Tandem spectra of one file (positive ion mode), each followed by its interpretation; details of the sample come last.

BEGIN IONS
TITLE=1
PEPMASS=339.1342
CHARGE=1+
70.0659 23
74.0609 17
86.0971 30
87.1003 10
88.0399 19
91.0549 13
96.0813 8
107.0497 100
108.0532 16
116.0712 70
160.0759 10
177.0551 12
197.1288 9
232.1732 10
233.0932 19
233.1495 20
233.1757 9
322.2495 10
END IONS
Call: Candidate ion formulas, none certain: C19H19N2O4+ (63% of fragment height). The first would be C19H18N2O4 as [M+H]+. If C19H19N2O4+: fragments: 233.0932 C12H13N2O3+, 177.0551 C10H9O3+, 160.0759 C10H10NO+, 116.0712 C5H10NO2+, 107.0497 C7H7O+, 96.0813 C6H10N+, 91.0549 C7H7+, 88.0399 C3H6NO2+, 86.0971 C5H12N+, 74.0609 C3H8NO+, 70.0659 C4H8N+. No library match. Retention 513 s.

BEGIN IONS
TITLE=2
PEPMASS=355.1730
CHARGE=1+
73.0292 30 C3H5O2+
89.0604 10 C4H9O2+
107.0498 2 C7H7O+
133.0869 4 C6H13O3+
137.0600 2 C8H9O2+
201.0550 2
283.1756 10 C12H27O7+ loss of C4HNa
311.1704 7
355.1738 100 C16H28NaO7+ (precursor)
END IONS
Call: Likely formula C16H28O7 ([M+Na]+, ion C16H28NaO7+). Confidence 0.84. Retention 511 s.

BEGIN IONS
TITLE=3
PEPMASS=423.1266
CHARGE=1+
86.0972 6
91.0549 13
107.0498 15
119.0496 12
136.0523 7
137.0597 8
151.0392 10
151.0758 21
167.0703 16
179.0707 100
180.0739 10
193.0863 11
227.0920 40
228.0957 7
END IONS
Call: Fragments with one fitting formula: 151.0392 C8H7O3+, 107.0498 C7H7O+, 91.0549 C7H7+, 86.0972 C5H12N+. Formula: undetermined. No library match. Retention 518 s.

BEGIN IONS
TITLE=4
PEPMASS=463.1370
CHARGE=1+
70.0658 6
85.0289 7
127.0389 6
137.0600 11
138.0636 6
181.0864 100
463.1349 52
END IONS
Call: Fragments with one fitting formula: 85.0289 C4H5O2+, 70.0658 C4H8N+. Formula: undetermined. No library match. Retention 512 s.

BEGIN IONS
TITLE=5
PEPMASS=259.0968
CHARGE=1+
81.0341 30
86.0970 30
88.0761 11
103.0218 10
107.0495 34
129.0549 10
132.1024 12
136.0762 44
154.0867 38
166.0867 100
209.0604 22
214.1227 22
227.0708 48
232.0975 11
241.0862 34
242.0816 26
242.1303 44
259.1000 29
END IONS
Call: Losses from the precursor: H2O to 241.0862, CH4O to 227.0708. Fragments with one fitting formula: 154.0867 C8H12NO2+, 136.0762 C8H10NO+, 132.1024 C6H14NO2+, 107.0495 C7H7O+, 88.0761 C4H10NO+, 86.0970 C5H12N+, 81.0341 C5H5O+. Possible markers: 136.0762 (tyrosine immonium), 86.0970 (leucine or isoleucine immonium). Formula: undetermined. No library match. Retention 512 s.

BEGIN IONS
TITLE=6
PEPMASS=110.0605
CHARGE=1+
55.0186 1 C3H3O+ loss of C3H5N
55.0552 6 C4H7+ loss of C2HNO
65.0395 2 C5H5+ loss of CH3NO
67.0424 1
67.0551 2 C5H7+ loss of HNCO
68.0503 4 C4H6N+ loss of C2H2O
68.0583 1
69.0343 3 C4H5O+ loss of C2H3N
69.0707 3
82.0376 1
82.0533 1
82.0659 6 C5H8N+ loss of CO
83.0499 14 C5H7O+ loss of HCN
83.0609 3
83.0862 1
93.0453 1
93.0706 2
110.0606 100 C6H8NO+ (precursor)
END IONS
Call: Likely formula C6H7NO ([M+H]+, ion C6H8NO+). Confidence 0.71. Retention 513 s.

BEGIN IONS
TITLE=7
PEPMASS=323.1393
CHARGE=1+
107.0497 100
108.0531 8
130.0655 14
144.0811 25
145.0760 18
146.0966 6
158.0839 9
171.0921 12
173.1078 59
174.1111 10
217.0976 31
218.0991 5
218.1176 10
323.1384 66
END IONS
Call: Candidate ion formulas, none certain: C19H19N2O3+ (68% of fragment height). The first would be C19H18N2O3 as [M+H]+. If C19H19N2O3+: fragment formulas: 218.1176 C13H16NO2+, 217.0976 C12H13N2O2+, 173.1078 C11H13N2+, 171.0921 C11H11N2+, 146.0966 C10H12N+, 145.0760 C9H9N2+, 144.0811 C10H10N+, 130.0655 C9H8N+, 107.0497 C7H7O+. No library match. Retention 515 s.

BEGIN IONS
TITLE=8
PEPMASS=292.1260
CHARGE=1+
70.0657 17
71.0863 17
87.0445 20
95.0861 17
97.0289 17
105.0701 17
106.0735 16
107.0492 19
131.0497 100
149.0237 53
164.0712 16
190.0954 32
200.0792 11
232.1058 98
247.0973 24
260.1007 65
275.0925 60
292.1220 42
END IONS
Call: Losses from the precursor: CH4O to 260.1007, C2H4O2 to 232.1058. Fragments with one fitting formula: 107.0492 C7H7O+, 105.0701 C8H9+, 97.0289 C5H5O2+, 95.0861 C7H11+, 87.0445 C4H7O2+, 70.0657 C4H8N+. Possible markers: 70.0657 (proline immonium). Formula: undetermined. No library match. Retention 509 s.

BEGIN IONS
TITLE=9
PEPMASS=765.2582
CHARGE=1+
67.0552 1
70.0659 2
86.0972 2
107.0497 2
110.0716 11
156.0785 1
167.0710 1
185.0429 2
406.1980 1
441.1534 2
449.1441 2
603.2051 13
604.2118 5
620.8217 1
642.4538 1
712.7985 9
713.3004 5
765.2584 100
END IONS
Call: Losses from the precursor: C12H20O10 to 441.1534. Fragments with one fitting formula: 167.0710 C9H11O3+, 110.0716 C5H8N3+, 107.0497 C7H7O+, 86.0972 C5H12N+, 70.0659 C4H8N+. Possible markers: 110.0716 (histidine immonium), 70.0659 (proline immonium). Formula: undetermined. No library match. Retention 517 s.

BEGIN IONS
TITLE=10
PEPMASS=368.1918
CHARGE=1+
70.0660 25
85.0289 7 C4H5O2+
86.0971 12
91.0549 9 C7H7+
99.0810 12 C6H11O+
107.0497 14 C7H7O+
137.0600 100 C8H9O2+
138.0635 6
189.1123 8 C9H17O4+
213.1242 22
233.0925 8
239.0886 11
END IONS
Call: Tentative composition C15H30NO9+. This spectrum alone may not be enough to confirm it. Confidence 0.65. Retention 510 s.

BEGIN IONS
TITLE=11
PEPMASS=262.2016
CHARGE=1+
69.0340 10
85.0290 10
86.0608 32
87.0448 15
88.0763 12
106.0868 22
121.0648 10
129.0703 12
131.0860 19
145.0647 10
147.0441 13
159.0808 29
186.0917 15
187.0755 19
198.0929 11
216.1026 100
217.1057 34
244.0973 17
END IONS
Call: Tentative composition C13H28NO4+. This spectrum alone may not be enough to confirm it. Retention 516 s.

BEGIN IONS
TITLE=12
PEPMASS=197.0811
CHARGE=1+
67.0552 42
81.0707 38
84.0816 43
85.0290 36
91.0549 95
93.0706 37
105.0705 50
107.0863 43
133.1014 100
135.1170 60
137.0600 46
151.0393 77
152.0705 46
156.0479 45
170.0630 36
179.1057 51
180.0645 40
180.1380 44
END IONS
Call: Losses from the precursor: C2H6O to 151.0393, C2H4O2 to 137.0600. Fragments with one fitting formula: 151.0393 C8H7O3+, 107.0863 C8H11+, 105.0705 C8H9+, 93.0706 C7H9+, 91.0549 C7H7+, 85.0290 C4H5O2+, 81.0707 C6H9+. Possible markers: 91.0549 (benzyl or tropylium). Formula: undetermined. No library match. Retention 519 s.

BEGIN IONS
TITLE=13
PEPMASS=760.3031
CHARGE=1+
81.0342 9 C5H5O+
107.0494 9 C7H7O+
130.0653 11
145.0647 18 C10H9O+
167.0707 39 C9H11O3+
173.0600 51 C11H9O2+
190.0631 27 C11H10O3+•
205.0473 9
205.0861 78 C12H13O3+
206.0895 10
217.0860 38 C13H13O3+
219.0629 10
235.0968 21 C13H15O4+
265.1075 100 C14H17O5+
266.1100 16
311.1394 9
330.1091 9
401.1614 30 C22H25O7+
END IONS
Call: [M+NH4]+ of C34H46O18; probably Eleutheroside E, COc1cc(C2OCC3C(c4cc(OC)c(OC5OC(CO)C(O)C(O)C5O)c(OC)c4)OCC23)cc(OC)c1OC1OC(CO)C(O)C(O)C1O or a near isomer. Likely class: Lignan glycosides. Confidence 0.80. Retention 517 s.
Structure candidates for C34H46O18 [M+NH4]+, most likely first: Eleutheroside E, COc1cc(C2OCC3C(c4cc(OC)c(OC5OC(CO)C(O)C(O)C5O)c(OC)c4)OCC23)cc(OC)c1OC1OC(CO)C(O)C(O)C1O 0.80 | not listed 0.20

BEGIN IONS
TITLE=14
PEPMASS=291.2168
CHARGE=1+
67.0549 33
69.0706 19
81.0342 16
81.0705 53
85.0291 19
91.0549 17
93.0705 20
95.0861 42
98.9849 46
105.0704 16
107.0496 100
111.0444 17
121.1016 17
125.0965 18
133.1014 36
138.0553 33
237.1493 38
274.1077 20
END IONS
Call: Fragments with one fitting formula: 91.0549 C7H7+, 85.0291 C4H5O2+, 81.0705 C6H9+, 81.0342 C5H5O+, 69.0706 C5H9+, 67.0549 C5H7+. Possible markers: 91.0549 (benzyl or tropylium). Formula: undetermined. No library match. Retention 518 s.

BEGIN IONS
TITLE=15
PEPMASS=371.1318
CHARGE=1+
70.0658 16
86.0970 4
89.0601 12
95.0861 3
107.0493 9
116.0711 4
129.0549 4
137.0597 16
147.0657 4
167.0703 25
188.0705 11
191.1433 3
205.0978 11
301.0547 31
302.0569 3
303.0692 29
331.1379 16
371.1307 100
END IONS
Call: Losses from the precursor: C5H8 to 303.0692. Fragments with one fitting formula: 147.0657 C6H11O4+, 129.0549 C6H9O3+, 116.0711 C5H10NO2+, 107.0493 C7H7O+, 95.0861 C7H11+, 89.0601 C4H9O2+, 86.0970 C5H12N+, 70.0658 C4H8N+. Possible markers: 89.0601 (polyethylene glycol unit), 70.0658 (proline immonium). Formula: undetermined. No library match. Retention 512 s.

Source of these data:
Organism or sample type: Cyrtopodium glutiniferum
Instrument: Q Exactive Plus
Preparation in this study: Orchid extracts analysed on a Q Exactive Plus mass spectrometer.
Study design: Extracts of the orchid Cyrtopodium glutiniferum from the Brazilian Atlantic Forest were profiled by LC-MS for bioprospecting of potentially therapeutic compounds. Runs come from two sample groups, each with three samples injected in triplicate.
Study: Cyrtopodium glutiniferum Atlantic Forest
